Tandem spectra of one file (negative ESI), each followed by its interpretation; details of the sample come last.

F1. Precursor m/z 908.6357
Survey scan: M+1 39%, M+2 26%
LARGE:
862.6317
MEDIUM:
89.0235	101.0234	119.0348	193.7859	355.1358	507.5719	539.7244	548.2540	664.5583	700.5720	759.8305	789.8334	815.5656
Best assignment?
The ion is C47H90NO15-. This scan alone may not settle the call. tR 9.8 min. Collision energy 25.

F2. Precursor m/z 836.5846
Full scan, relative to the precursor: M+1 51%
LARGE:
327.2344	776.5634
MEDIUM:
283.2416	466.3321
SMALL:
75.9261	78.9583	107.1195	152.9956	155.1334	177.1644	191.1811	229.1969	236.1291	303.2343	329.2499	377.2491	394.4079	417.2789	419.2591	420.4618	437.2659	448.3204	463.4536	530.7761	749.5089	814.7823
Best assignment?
A weak lead: PC O-38:6, C46H82NO7P, [M+HCOO]-. tR 9.9 min. Collision energy 25.
Peak assignments: 776.5634: C45H79NO7P- | 466.3321: C23H49NO6P- | 448.3204: C23H47NO5P- | 419.2591: C21H40O6P- | 329.2499: C22H33O2- | 327.2344: C22H31O2- | 303.2343: C20H31O2- | 229.1969: C17H25- | 152.9956: C3H6O5P-

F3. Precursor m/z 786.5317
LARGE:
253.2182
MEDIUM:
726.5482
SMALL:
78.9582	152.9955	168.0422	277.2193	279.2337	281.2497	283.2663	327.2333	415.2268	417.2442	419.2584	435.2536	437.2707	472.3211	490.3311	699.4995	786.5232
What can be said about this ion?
Ion formula probably C42H77NO10P-. The spectrum may be mixed. tR 10.0 min. Collision energy 25.
Peak assignments: 786.5232: C42H77NO10P- (precursor) | 699.4995: C39H72O8P- | 490.3311: C25H49NO6P- | 419.2584: C21H40O6P- | 417.2442: C28H33O3- | 281.2497: C18H33O2- | 279.2337: C18H31O2- | 253.2182: C16H29O2- | 152.9955: C3H6O5P-

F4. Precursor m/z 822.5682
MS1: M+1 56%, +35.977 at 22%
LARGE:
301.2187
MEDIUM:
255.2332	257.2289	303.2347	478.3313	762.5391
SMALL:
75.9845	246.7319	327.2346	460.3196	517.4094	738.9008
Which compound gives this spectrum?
Ion formula probably C46H81NO9P-. tR 9.8 min. Collision energy 25.
Peak assignments: 478.3313: C24H49NO6P- | 460.3196: C28H44O5-• | 327.2346: C22H31O2- | 303.2347: C20H31O2- | 301.2187: C20H29O2- | 257.2289: C19H29- | 255.2332: C16H31O2-

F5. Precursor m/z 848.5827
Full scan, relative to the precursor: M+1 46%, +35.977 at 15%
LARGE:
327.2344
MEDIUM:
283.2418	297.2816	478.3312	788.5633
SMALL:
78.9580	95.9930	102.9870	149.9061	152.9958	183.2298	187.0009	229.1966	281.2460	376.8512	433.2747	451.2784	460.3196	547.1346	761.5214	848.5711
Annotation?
Ion C48H83NO9P-, likely [M+HCOO]- of C47H82NO7P; structure open. tR 10.0 min. Collision energy 25.
Peak assignments: 788.5633: C46H79NO7P- | 478.3312: C24H49NO6P- | 433.2747: C22H42O6P- | 327.2344: C22H31O2- | 297.2816: C19H37O2- | 229.1966: C17H25- | 152.9958: C3H6O5P-

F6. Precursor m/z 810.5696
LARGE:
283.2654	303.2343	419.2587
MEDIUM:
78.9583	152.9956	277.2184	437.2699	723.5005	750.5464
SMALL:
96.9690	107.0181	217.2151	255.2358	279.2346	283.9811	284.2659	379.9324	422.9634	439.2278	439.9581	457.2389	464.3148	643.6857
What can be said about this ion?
Ion C45H81NO9P-, likely [M+HCOO]- of C44H80NO7P; structure open. This scan alone may not settle the call. The spectrum may be mixed. tR 9.7 min. Collision energy 25.
Peak assignments: 750.5464: C43H77NO7P- | 723.5005: C41H72O8P- | 464.3148: C23H47NO6P- | 439.2278: C23H36O6P- | 437.2699: C21H42O7P- | 419.2587: C21H40O6P- | 303.2343: C20H31O2- | 283.2654: C18H35O2- | 279.2346: C18H31O2- | 277.2184: C18H29O2- | 152.9956: C3H6O5P- | 78.9583: O3P-

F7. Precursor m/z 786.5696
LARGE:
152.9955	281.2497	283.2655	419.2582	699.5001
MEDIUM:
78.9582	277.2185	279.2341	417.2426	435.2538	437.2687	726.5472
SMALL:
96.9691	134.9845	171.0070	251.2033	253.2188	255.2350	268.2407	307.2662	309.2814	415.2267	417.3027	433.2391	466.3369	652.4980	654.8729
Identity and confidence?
Ion formula probably C43H81NO9P-. The spectrum may be mixed. tR 9.9 min. Collision energy 25.
Peak assignments: 726.5472: C41H77NO7P- | 699.5001: C39H72O8P- | 437.2687: C21H42O7P- | 435.2538: C21H40O7P- | 419.2582: C21H40O6P- | 417.2426: C21H38O6P- | 415.2267: C21H36O6P- | 309.2814: C20H37O2- | 283.2655: C18H35O2- | 281.2497: C18H33O2- | 279.2341: C18H31O2- | 277.2185: C18H29O2- | 253.2188: C16H29O2- | 251.2033: C16H27O2- | 152.9955: C3H6O5P- | 96.9691: H2O4P-

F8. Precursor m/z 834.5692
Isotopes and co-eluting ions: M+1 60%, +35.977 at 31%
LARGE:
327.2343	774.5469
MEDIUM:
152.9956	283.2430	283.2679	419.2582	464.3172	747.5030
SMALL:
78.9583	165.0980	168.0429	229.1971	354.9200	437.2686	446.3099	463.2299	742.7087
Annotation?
Likely the lipid PC O-38:7 (C46H80NO7P, [M+HCOO]-). tR 9.8 min. Collision energy 25.
Peak assignments: 774.5469: C45H77NO7P- | 747.5030: C46H70NO5P-• | 437.2686: C21H42O7P- | 419.2582: C21H40O6P- | 327.2343: C22H31O2- | 229.1971: C17H25- | 152.9956: C3H6O5P- | 78.9583: O3P-

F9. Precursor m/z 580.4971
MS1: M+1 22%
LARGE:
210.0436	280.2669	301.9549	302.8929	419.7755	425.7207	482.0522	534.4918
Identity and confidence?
Ion formula probably C35H66NO5-. Much of the strong signal is not assigned to this ion. tR 9.8 min. Collision energy 25.

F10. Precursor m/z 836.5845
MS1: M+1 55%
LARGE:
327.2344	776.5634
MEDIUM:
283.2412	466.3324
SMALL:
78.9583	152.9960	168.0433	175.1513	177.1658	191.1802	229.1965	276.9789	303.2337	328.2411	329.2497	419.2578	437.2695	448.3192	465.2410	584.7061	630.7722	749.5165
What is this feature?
A weak lead: PC O-38:6, C46H82NO7P, [M+HCOO]-. tR 9.8 min. Collision energy 25.
Peak assignments: 776.5634: C45H79NO7P- | 749.5165: C43H74O8P- | 466.3324: C23H49NO6P- | 419.2578: C21H40O6P- | 329.2497: C22H33O2- | 327.2344: C22H31O2- | 229.1965: C17H25- | 152.9960: C3H6O5P-

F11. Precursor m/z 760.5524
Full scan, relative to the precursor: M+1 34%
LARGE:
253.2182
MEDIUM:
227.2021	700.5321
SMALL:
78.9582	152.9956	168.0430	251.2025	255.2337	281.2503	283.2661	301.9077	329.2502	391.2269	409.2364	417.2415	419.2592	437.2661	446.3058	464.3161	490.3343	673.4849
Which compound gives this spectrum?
Ion C41H79NO9P-, likely [M+HCOO]- of C40H78NO7P; structure open. tR 9.9 min. Collision energy 25.
Peak assignments: 700.5321: C39H75NO7P- | 673.4849: C37H70O8P- | 464.3161: C23H47NO6P- | 391.2269: C19H36O6P- | 283.2661: C18H35O2- | 281.2503: C18H33O2- | 255.2337: C16H31O2- | 253.2182: C16H29O2- | 227.2021: C14H27O2- | 152.9956: C3H6O5P-

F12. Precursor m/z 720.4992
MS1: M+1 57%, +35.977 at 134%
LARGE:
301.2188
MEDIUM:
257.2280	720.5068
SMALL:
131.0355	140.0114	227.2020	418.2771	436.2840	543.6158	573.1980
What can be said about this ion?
A weak lead: PE O-36:6, C41H72NO7P, [M-H]-. tR 9.8 min. Collision energy 25.
Peak assignments: 720.5068: C41H71NO7P- (precursor) | 436.2840: C21H43NO6P- | 301.2188: C20H29O2- | 257.2280: C19H29- | 227.2020: C14H27O2- | 140.0114: C2H7NO4P- | 131.0355: C5H7O4-

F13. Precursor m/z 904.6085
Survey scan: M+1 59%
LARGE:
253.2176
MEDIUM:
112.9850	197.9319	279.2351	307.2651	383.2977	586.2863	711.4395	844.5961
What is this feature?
Ion C51H87NO10P-, likely [M+HCOO]- of C50H86NO8P; structure open. Likely class: Glycerophospholipids. This scan alone may not settle the call. tR 9.7 min. Collision energy 25.
Peak assignments: 383.2977: C26H39O2- | 307.2651: C20H35O2- | 253.2176: C16H29O2-

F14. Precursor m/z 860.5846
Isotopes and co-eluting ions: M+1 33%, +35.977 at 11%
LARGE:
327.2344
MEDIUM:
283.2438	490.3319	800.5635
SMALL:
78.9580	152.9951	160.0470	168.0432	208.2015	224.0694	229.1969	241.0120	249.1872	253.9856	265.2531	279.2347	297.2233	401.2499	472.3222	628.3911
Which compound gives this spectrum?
A weak lead: PC O-40:8, C48H82NO7P, [M+HCOO]-. tR 9.8 min. Collision energy 25.
Peak assignments: 800.5635: C47H79NO7P- | 490.3319: C25H49NO6P- | 472.3222: C25H47NO5P- | 327.2344: C22H31O2- | 283.2438: C21H31- | 229.1969: C17H25-

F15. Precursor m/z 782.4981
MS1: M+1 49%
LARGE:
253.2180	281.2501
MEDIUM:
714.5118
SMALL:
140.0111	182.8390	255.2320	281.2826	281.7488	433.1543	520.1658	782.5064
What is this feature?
Likely the lipid PE 34:2 (C39H74NO8P, [M-H+HCOONa]-). This ion alone may not settle the call. tR 9.8 min. Collision energy 25.
Peak assignments: 782.5064: C40H74NNaO10P- (precursor) | 714.5118: C39H73NO8P- | 281.2501: C18H33O2- | 253.2180: C16H29O2-

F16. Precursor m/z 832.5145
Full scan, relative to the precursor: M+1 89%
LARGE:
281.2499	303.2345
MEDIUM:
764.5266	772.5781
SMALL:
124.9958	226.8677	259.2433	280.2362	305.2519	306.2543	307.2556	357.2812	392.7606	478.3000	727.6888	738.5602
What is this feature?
Likely the lipid PE 38:5 (C43H76NO8P, [M-H+HCOONa]-). This ion alone may not settle the call. tR 9.9 min. Collision energy 25.
Peak assignments: 764.5266: C43H75NO8P- | 357.2812: C24H37O2- | 303.2345: C20H31O2- | 281.2499: C18H33O2- | 259.2433: C19H31-

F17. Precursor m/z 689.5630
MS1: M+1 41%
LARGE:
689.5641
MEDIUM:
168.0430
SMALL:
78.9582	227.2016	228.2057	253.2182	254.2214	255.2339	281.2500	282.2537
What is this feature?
Ion C38H78N2O6P-, likely [M-H]- of C38H79N2O6P; structure open. tR 9.6 min. Collision energy 25.
Peak assignments: 689.5641: C38H78N2O6P- (precursor) | 253.2182: C16H29O2- | 227.2016: C14H27O2- | 168.0430: C4H11NO4P-

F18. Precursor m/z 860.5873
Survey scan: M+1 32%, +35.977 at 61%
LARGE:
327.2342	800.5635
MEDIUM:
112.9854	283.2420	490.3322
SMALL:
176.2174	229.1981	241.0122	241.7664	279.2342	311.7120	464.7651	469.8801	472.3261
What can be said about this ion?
A weak lead: PC O-40:8, C48H82NO7P, [M+HCOO]-. tR 9.9 min. Collision energy 25.
Peak assignments: 800.5635: C47H79NO7P- | 490.3322: C25H49NO6P- | 327.2342: C22H31O2- | 279.2342: C18H31O2- | 241.0122: C6H10O8P-

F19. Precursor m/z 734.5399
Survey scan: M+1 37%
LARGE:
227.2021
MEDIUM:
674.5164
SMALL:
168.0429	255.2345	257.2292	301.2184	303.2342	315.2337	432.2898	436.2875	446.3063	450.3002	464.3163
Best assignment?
A weak lead: PC O-30:1, C38H76NO7P, [M+HCOO]-. tR 9.9 min. Collision energy 25.
Peak assignments: 674.5164: C37H73NO7P- | 464.3163: C23H47NO6P- | 315.2337: C21H31O2- | 303.2342: C20H31O2- | 301.2184: C20H29O2- | 227.2021: C14H27O2-

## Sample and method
Source: Homo sapiens
Acquired on: ABI Sciex 6600 TripleTOF
Strain: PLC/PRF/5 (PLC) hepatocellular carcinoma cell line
Genotype: wild type
Material: Cultured cells
Sample: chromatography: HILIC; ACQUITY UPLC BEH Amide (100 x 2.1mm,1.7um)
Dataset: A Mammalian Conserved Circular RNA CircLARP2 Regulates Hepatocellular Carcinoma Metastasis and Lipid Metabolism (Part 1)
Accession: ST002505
